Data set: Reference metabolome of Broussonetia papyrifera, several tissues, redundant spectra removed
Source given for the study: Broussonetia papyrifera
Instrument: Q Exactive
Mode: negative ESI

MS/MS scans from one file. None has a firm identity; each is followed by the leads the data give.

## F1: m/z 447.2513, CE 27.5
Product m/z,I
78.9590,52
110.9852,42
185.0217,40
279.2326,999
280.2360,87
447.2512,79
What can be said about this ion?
Ion formula C22H40O7P-; adduct and structure open.

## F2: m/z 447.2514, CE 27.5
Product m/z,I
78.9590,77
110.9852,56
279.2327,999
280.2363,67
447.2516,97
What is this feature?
Ion formula C22H40O7P-; adduct and structure open.

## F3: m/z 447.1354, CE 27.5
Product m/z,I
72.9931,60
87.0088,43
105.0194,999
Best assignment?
Formula candidates: C15H27O15- (87% of fragment height); C28H19N2O4- (87% of fragment height). The first would be C14H26O13 as [M+HCOO]-. If C15H27O15-: fragment formulas: 105.0194 C3H5O4-, 87.0088 C3H3O3-, 72.9931 C2HO3-.

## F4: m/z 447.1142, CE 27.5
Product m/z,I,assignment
71.0139,54,C3H3O2-
108.0217,456,C6H4O2-•
109.0297,139,C6H5O2-
152.0115,856,C7H4O4-•
447.1141,999,precursor
What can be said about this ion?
Tentatively O=C(O)c1cc(OC2OC(CO)C(O)C(O)C2OC2OCC(O)(CO)C2O)ccc1O or a related isomer (C18H24O13, [M-H]-).
Possible structures for C18H24O13 [M-H]- (probability): O=C(O)c1cc(OC2OC(CO)C(O)C(O)C2OC2OCC(O)(CO)C2O)ccc1O: 0.64 | none of these: 0.36

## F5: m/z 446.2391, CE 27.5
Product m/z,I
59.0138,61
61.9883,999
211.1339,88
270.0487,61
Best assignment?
Formula candidates: C21H36NO9- (55% of fragment height). If C21H36NO9-: fragments: 211.1339 C12H19O3-, 59.0138 C2H3O2-.

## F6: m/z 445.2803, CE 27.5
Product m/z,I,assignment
59.0138,999,C2H3O2-
96.9600,141,
269.0452,186,
311.2224,153,
What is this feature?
Best ion formula, uncertain: C23H41O8-.

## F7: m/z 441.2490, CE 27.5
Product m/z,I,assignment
59.0138,999,C2H3O2-
289.1808,615,
290.1838,50,
307.1921,55,C18H27O4-
Which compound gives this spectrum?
Best ion formula, uncertain: C23H37O8-.

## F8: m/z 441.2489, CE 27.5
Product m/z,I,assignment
59.0137,999,C2H3O2-
71.0138,79,C3H3O2-
93.0346,61,C6H5O-
163.0402,41,C9H7O3-
173.0453,178,C7H9O5-
191.0560,55,C7H11O6-
267.1597,41,
Which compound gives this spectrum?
Likely formula C23H38O8 ([M-H]-, ion C23H37O8-).

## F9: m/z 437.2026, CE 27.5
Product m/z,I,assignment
59.0138,999,C2H3O2-
71.0138,276,C3H3O2-
73.0294,226,C3H5O2-
83.0139,62,C4H3O2-
85.0295,146,C4H5O2-
89.0244,50,C3H5O3-
99.0088,92,C4H3O3-
101.0244,302,C4H5O3-
113.0245,133,C5H5O3-
161.0456,84,C6H9O5-
173.0454,143,C7H9O5-
263.1499,331,C12H23O6-
395.1919,450,
437.2025,632,precursor
Best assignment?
Likely formula C19H34O11 ([M-H]-, ion C19H33O11-).

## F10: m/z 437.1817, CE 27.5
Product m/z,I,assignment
93.0346,41,C6H5O-
111.0454,46,C6H7O2-
151.0766,43,C9H11O2-
155.0350,40,C7H7O4-
173.0456,117,C7H9O5-
201.1286,108,C14H17O-
203.1076,62,C13H15O2-
204.1154,290,C13H16O2-•
219.1389,258,C14H19O2-
263.1287,999,C15H19O4-
264.1321,58,
437.1817,375,precursor
Best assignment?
Likely formula C22H30O9 ([M-H]-, ion C22H29O9-).

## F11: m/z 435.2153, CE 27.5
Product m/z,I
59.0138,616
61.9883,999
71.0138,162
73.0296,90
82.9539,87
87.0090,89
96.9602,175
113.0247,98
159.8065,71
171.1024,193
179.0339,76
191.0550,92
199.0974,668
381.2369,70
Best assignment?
Small ions: 113.0247 C5H5O3-, 87.0090 C3H3O3-, 73.0296 C3H5O2-, 71.0138 C3H3O2-, 59.0138 C2H3O2-.

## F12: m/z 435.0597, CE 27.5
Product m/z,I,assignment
96.9601,999,HO4S-
Identity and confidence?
Best ion formula, uncertain: C16H19O12S-.

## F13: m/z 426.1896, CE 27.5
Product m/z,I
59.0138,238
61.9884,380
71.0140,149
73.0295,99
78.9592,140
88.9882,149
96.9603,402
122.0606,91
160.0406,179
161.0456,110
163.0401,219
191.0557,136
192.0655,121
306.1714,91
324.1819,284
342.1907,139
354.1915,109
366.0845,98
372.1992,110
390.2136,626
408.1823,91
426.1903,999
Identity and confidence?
Losses from the precursor: HCl to 390.2136. Small ions: 73.0295 C3H5O2-, 71.0140 C3H3O2-, 59.0138 C2H3O2-.

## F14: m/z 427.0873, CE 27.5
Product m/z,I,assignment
59.0137,64,C2H3O2-
60.9930,128,CHO3-
61.9883,41,
88.9880,999,C2HO4-
119.0502,334,C8H7O-
163.0400,675,C9H7O3-
173.0460,54,C7H9O5-
191.0560,262,C7H11O6-
337.0925,260,
Best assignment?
Best ion formula, uncertain: C18H19O12-.

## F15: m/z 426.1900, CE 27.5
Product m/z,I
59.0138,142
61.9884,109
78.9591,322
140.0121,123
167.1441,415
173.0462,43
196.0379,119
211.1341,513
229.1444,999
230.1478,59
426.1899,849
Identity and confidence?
Small ions: 167.1441 C11H19O-, 59.0138 C2H3O2-.

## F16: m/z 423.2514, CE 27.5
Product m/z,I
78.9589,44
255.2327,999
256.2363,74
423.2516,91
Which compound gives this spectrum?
Ion formula C20H40O7P-; adduct and structure open.

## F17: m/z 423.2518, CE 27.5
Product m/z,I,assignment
78.9591,57,O3P-
110.9853,40,CH4O4P-
255.2330,999,C16H31O2-
256.2364,71,
423.2518,101,precursor
What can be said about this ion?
Tentatively CCCCCCCCCCCCCCCC(=O)OCC(O)COP(=O)(O)OC or a related isomer (C20H41O7P, [M-H]-). Class: Glycerophospholipids.
Possible structures for C20H41O7P [M-H]- (probability): CCCCCCCCCCCCCCCC(=O)OCC(O)COP(=O)(O)OC: 0.56 | CCCCCCCCCCCCCCCC(=O)OC(CO)COP(=O)(O)OC (in silico): 0.04 | (2-methoxy-3-phosphonooxypropyl) hexadecanoate, CCCCCCCCCCCCCCCC(=O)OCC(COP(=O)(O)O)OC: 0.04 | none of these: 0.36

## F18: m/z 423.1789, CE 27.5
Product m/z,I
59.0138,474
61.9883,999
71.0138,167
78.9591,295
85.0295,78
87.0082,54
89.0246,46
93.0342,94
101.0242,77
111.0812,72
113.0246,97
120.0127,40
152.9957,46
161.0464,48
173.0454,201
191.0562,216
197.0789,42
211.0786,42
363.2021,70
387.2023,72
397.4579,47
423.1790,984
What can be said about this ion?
Small ions: 113.0246 C5H5O3-, 85.0295 C4H5O2-, 71.0138 C3H3O2-, 59.0138 C2H3O2-.

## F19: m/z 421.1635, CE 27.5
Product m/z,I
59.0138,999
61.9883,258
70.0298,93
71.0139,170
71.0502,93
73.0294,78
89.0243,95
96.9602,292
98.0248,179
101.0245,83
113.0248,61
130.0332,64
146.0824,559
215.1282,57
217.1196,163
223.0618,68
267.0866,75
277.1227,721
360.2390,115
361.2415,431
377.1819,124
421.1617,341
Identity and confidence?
Small ions: 146.0824 C6H12NO3-, 113.0248 C5H5O3-, 101.0245 C4H5O3-, 98.0248 C4H4NO2-, 89.0243 C3H5O3-, 73.0294 C3H5O2-, 71.0502 C4H7O-, 71.0139 C3H3O2-, 70.0298 C3H4NO-, 59.0138 C2H3O2-.

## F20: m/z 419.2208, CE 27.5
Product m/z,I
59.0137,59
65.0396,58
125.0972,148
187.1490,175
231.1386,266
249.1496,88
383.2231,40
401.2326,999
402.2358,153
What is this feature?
Small ions: 125.0972 C8H13O-, 65.0396 C5H5-, 59.0137 C2H3O2-.

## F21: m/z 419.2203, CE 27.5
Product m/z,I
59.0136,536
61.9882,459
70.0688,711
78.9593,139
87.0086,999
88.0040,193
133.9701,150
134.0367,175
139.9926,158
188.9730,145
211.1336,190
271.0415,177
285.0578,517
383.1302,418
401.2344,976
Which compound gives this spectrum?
Small ions: 87.0086 C3H3O3-, 59.0136 C2H3O2-.

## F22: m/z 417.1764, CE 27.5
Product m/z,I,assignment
59.0138,864,C2H3O2-
71.0139,107,C3H3O2-
72.9930,72,C2HO3-
83.0139,50,C4H3O2-
99.0087,158,C4H3O3-
112.9881,203,C4HO4-
115.0035,46,C4H3O4-
142.9985,374,C5H3O5-
156.0064,48,
173.0089,289,C6H5O6-
174.0169,704,C6H6O6-•
175.0238,64,
211.1339,282,C12H19O3-
223.1328,83,
267.1237,102,C14H19O5-
279.1237,55,C15H19O5-
307.1176,236,
325.1285,53,
349.1273,84,
367.1393,999,
368.1405,74,
385.1509,47,C18H25O9- (loss of CH4O)
Best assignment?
Likely formula C19H30O10 ([M-H]-, ion C19H29O10-).
